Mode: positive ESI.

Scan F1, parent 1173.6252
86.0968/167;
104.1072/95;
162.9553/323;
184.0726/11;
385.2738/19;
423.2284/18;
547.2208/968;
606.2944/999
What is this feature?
Tentative composition C60H100KN2O14P2+. This ion alone may not settle the call. Much of the strong signal is not assigned to this ion. RT 1.5 min. CE 25.

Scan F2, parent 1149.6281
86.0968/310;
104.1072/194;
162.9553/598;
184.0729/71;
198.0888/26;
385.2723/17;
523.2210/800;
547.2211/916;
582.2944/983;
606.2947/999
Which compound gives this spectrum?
Small ions: 104.1072 C5H14NO+, 86.0968 C5H12N+. Often a marker: 104.1072 (choline); isomers are possible. RT 1.5 min. CE 25.

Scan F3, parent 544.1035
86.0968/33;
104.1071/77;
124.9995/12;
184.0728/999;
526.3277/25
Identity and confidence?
Small ions: 104.1071 C5H14NO+. Tentative formulas, best first: C23H23NNaO13+ 0.22. The spectrum may be mixed. RT 1.6 min. CE 25.

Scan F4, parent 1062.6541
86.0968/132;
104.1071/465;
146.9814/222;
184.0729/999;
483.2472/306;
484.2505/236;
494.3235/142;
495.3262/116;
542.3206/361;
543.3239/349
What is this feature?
Tentative composition C52H100N2NaO14P2+. What was isolated is the M+1 isotope of that ion. Estimated probability 0.88. RT 1.7 min. CE 25.

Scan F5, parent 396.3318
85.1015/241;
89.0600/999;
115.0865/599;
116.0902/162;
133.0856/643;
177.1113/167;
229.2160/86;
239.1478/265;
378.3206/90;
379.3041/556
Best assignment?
[M+NH4]+ of C20H42O6; a weak lead is 2-[2-[2-[2-(2-decoxyethoxy)ethoxy]ethoxy]ethoxy]ethanol, CCCCCCCCCCOCCOCCOCCOCCOCCO or something close to it. Likely class: Organooxygen compounds. This scan alone may not settle the call. Estimated probability 0.51. RT 1.7 min. CE 25.
Ranked candidates for C20H42O6 [M+NH4]+: 2-[2-[2-[2-(2-decoxyethoxy)ethoxy]ethoxy]ethoxy]ethanol, CCCCCCCCCCOCCOCCOCCOCCOCCO: 37%; CCCCCCC(C)CCOCCOCCOCCOCCOCCO: 5%; none of these: 58%

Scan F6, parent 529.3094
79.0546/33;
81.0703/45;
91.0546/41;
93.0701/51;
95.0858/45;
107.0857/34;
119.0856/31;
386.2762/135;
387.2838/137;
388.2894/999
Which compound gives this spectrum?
Tentative composition C27H47NO7P+. What was isolated is the M+1 isotope of that ion. Estimated probability 0.80. RT 1.7 min. CE 25.

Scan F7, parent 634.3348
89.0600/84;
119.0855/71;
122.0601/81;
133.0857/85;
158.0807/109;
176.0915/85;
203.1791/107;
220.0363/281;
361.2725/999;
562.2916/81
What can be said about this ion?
Fragments: 220.0363 C7H11NO5P+, 203.1791 C15H23+, 176.0915 C7H14NO4+, 158.0807 C7H12NO3+, 133.0857 C6H13O3+, 89.0600 C4H9O2+. Tentative composition C30H53NO11P+. RT 1.7 min. CE 25.

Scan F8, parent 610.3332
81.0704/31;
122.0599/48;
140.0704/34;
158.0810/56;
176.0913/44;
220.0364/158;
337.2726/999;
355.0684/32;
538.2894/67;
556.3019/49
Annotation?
Tentative formulas, best first: C33H49NNaO8+ 0.08. RT 1.7 min. CE 25.

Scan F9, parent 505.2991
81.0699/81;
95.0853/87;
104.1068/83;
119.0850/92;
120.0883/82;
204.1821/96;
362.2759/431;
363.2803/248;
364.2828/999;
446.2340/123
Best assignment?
Precursor loses C2H8NO4P to 364.2828. Small ions: 119.0850 C9H11+, 104.1068 C5H14NO+, 95.0853 C7H11+. RT 1.7 min. CE 25.

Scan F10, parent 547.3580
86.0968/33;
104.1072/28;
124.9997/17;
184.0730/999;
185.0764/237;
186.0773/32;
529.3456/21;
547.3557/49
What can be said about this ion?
Tentatively the lipid LPC 20:3 (C28H52NO7P, [M+H]+). What was isolated is the M+1 isotope of that ion. Estimated probability 0.68. RT 1.7 min. CE 25.

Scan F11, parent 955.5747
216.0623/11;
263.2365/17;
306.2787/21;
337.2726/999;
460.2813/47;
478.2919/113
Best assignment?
Tentative composition C46H89N2O14P2+. This ion alone may not settle the call. RT 1.8 min. CE 25.

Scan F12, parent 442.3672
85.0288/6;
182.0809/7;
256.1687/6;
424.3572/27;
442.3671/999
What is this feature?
Precursor loses H2O to 424.3572. Fragment formulas: 424.3572 C29H46NO+, 85.0288 C4H5O2+. Tentative composition C29H48NO2+. Estimated probability 0.87. RT 1.9 min. CE 25.
Ranked candidates for C29H47NO2 [M+H]+: CCN1CCCC(CC(C)C2CCC3C4CC=C5CC(O)CCC5(C)C4CCC23C)C1=O: 23%; CC(CC1CCCCN(C)C1=O)C1CCC2C3CC=C4CC(O)CCC4(C)C3CCC12C: 9%; CCCCCC(O)(CCCCC)C1CC2(C)C3Cc4ccc(OC)cc4C2(C)CC1N3C: 3%; none of these: 65%

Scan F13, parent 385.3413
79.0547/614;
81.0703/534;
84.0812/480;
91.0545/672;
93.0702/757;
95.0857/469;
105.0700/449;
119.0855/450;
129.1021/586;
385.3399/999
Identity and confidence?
Tentative formulas, best first: C22H45N2O3+ 0.97. Top candidate: [M+H]+ of C22H44N2O3. Under C22H45N2O3+: fragment formulas: 93.0702 C7H9+, 91.0545 C7H7+, 79.0547 C6H7+. The spectrum may be mixed. RT 1.9 min. CE 25.

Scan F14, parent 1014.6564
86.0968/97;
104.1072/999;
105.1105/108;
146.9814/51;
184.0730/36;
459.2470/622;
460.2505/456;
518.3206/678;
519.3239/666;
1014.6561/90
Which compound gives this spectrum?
Composition C48H100N2NaO14P2+; not identified further. What was isolated is the M+1 isotope of that ion. Estimated probability 0.96. RT 1.9 min. CE 25.

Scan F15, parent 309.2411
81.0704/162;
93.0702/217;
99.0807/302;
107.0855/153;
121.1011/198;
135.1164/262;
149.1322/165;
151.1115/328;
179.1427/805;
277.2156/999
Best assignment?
Precursor loses CH4O to 277.2156. Peaks explained: 277.2156 C18H29O2+, 179.1427 C12H19O+, 151.1115 C10H15O+, 135.1164 C10H15+, 99.0807 C6H11O+, 93.0702 C7H9+. Likely the lipid FA 18:3;O methyl ester (C19H32O3, [M+H]+). Estimated probability 0.73. RT 1.9 min. CE 25.

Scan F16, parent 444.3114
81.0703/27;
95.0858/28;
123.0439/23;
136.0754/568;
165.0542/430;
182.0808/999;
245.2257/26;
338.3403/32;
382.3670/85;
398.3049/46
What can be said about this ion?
Tentatively the lipid FA 18:2 amide of tyrosine (C27H41NO4, [M+H]+). Estimated probability 0.60. RT 2.0 min. CE 25.

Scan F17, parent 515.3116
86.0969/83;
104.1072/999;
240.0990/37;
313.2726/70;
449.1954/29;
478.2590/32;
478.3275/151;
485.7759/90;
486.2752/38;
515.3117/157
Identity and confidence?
Small ions: 104.1072 C5H14NO+, 86.0969 C5H12N+. Often a marker: 104.1072 (choline); isomers are possible. RT 2.0 min. CE 25.

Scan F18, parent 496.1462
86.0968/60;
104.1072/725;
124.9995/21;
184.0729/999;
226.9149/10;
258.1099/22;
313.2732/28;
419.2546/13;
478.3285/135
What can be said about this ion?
Small ions: 104.1072 C5H14NO+, 86.0968 C5H12N+. Often a marker: 104.1072 (choline); isomers are possible. Tentative formulas, best first: C26H23N3NaO6+ 0.13. The spectrum may be mixed. RT 2.0 min. CE 25.

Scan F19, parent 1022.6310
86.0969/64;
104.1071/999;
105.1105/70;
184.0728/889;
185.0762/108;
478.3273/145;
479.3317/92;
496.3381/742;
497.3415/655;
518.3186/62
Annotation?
Small ions: 104.1071 C5H14NO+, 86.0969 C5H12N+. Often a marker: 104.1071 (choline); isomers are possible. RT 2.0 min. CE 25.

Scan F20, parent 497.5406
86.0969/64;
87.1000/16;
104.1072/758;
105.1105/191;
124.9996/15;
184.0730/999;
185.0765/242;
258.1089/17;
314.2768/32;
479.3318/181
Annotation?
Small ions: 104.1072 C5H14NO+, 86.0969 C5H12N+. Often a marker: 104.1072 (choline); isomers are possible. The spectrum may be mixed. RT 2.0 min. CE 25.

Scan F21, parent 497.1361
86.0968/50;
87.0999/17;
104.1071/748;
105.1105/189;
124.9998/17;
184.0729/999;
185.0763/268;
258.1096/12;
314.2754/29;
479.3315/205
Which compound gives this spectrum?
Small ions: 104.1071 C5H14NO+, 86.0968 C5H12N+. Often a marker: 104.1071 (choline); isomers are possible. The spectrum may be mixed. RT 2.1 min. CE 25.

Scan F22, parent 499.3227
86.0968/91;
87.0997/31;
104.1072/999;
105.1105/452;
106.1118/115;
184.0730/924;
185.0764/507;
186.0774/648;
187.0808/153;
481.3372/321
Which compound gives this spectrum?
Small ions: 104.1072 C5H14NO+, 86.0968 C5H12N+. Often a marker: 104.1072 (choline); isomers are possible. The spectrum may be mixed. RT 2.1 min. CE 25.

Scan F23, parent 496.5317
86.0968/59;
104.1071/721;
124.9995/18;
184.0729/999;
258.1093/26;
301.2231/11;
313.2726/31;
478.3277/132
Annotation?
Small ions: 104.1071 C5H14NO+, 86.0968 C5H12N+. Often a marker: 104.1071 (choline); isomers are possible. RT 2.1 min. CE 25.

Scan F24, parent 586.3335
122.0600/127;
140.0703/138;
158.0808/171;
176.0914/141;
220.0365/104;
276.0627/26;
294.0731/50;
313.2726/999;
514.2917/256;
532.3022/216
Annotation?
Precursor loses 3 H2O to 532.3022. Assigned ions: 176.0914 C7H14NO4+, 158.0808 C7H12NO3+, 140.0703 C7H10NO2+. Likely formula C26H52NO11P ([M+H]+, ion C26H53NO11P+). Estimated probability 0.71. RT 2.1 min. CE 25.

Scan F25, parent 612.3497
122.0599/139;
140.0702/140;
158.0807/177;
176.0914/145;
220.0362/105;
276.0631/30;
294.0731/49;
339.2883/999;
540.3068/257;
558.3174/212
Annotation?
Tentative formulas, best first: C33H51NNaO8+ 0.15. RT 2.1 min. CE 25.

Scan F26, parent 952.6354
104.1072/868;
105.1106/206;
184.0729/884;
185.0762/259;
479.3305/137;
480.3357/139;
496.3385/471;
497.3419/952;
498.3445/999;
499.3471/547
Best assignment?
Tentatively the lipid LPC 14:0 (C22H46NO7P, [2M+NH4]+). This ion alone may not settle the call. Estimated probability 0.61. RT 2.1 min. CE 25.

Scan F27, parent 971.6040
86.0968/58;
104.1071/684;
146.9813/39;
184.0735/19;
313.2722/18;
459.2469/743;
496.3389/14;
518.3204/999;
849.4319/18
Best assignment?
Small ions: 104.1071 C5H14NO+, 86.0968 C5H12N+. Often a marker: 104.1071 (choline); isomers are possible. RT 2.1 min. CE 25.

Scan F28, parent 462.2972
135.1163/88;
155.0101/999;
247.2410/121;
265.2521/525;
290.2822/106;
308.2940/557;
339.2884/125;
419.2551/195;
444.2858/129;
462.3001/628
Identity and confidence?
Likely the lipid LPE O-18:3 (C23H44NO6P, [M+H]+). This scan alone may not settle the call. Estimated probability 0.79. RT 2.2 min. CE 25.

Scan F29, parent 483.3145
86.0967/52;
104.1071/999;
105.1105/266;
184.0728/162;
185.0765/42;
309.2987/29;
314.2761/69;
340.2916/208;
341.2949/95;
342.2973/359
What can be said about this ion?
Precursor loses C2H8NO4P to 342.2973. Small ions: 104.1071 C5H14NO+, 86.0967 C5H12N+. Often a marker: 104.1071 (choline); isomers are possible. RT 2.2 min. CE 25.

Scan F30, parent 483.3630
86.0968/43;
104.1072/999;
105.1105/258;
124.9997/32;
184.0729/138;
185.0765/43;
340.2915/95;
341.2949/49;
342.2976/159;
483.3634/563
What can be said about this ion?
Tentatively the lipid LPC O-16:0 (C24H52NO6P, [M+H]+). What was isolated is the M+1 isotope of that ion. Estimated probability 0.64. RT 2.2 min. CE 25.

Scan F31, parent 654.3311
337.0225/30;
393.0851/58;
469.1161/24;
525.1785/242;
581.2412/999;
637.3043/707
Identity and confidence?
Main product ions: 637.3043 C33H51O8P2+, 581.2412 C29H43O8P2+, 393.0851 C15H23O8P2+. [M+NH4]+ of C33H50O8P2; best candidate, uncertain: CC(C)(C)c1ccc(OP2(=O)OCC3(CO2)COP(=O)(Oc2ccc(C(C)(C)C)cc2C(C)(C)C)OC3)c(C(C)(C)C)c1. Estimated probability 0.63. RT 2.3 min. CE 25.
Ranked candidates for C33H50O8P2 [M+NH4]+: CC(C)(C)c1ccc(OP2(=O)OCC3(CO2)COP(=O)(Oc2ccc(C(C)(C)C)cc2C(C)(C)C)OC3)c(C(C)(C)C)c1: 63%; none of these: 37%

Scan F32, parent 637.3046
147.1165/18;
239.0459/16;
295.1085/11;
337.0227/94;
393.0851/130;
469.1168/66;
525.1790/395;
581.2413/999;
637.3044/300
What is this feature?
Tentative composition C33H51O8P2+. This ion alone may not settle the call. Estimated probability 0.78. RT 2.3 min. CE 25.

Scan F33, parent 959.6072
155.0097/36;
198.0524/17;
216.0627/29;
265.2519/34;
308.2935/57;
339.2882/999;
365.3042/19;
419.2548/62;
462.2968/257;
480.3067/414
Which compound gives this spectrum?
Tentative composition C46H93N2O14P2+. RT 2.3 min. CE 25.

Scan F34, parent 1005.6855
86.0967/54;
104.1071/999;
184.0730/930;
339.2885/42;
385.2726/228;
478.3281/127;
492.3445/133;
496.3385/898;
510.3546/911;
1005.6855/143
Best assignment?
Small ions: 104.1071 C5H14NO+, 86.0967 C5H12N+. Often a marker: 104.1071 (choline); isomers are possible. RT 2.3 min. CE 25.

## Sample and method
Sample origin: Mus musculus
Acquired on: Thermo Q Exactive Plus Orbitrap
Sample metadata: genotype: wild type; material: liver; treatment: 24 h fasting, no NAC; method: positive mode, reversed phase C18; chromatography: Reversed phase; ACQUITY UPLC CSH C18 (100 x 2.1mm,1.7um)
Title: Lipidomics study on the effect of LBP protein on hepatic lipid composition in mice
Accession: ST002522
